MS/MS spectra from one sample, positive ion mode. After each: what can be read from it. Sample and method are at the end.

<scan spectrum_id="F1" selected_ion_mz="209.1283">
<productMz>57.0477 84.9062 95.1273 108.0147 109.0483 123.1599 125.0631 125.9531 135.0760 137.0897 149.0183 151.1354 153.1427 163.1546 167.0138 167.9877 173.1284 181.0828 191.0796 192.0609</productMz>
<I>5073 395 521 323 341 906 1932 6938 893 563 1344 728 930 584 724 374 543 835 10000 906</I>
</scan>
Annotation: Ion formula C11H17N2O2+; adduct and structure open. This scan alone may not settle the call. Some main peaks are unassigned, so the spectrum may be mixed. RT 7.9 min.

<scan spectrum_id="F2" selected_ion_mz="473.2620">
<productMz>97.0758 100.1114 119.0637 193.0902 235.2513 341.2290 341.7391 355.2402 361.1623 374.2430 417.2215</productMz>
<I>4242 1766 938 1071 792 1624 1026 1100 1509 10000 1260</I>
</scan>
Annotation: Fragments with one fitting formula: 100.1114 C6H14N+, 97.0758 C5H9N2+. RT 8.6 min.

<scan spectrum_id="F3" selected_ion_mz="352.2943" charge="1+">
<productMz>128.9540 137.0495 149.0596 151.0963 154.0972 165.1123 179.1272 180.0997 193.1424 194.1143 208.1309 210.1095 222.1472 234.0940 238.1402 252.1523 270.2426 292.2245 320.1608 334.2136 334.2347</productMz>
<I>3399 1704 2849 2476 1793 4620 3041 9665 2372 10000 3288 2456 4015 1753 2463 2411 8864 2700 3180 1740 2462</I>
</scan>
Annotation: Tentative composition C20H38N3O2+. This scan alone may not settle the call. RT 8.8 min.

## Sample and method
Species: Homo sapiens
Instrument: LTQ Orbitrap Velos
Method: lipidomics, positive mode
Treatment: MERS-CoV delta35 mutant infection
Material: Calu-3 2B4 cells
Time: 18 hours
Project: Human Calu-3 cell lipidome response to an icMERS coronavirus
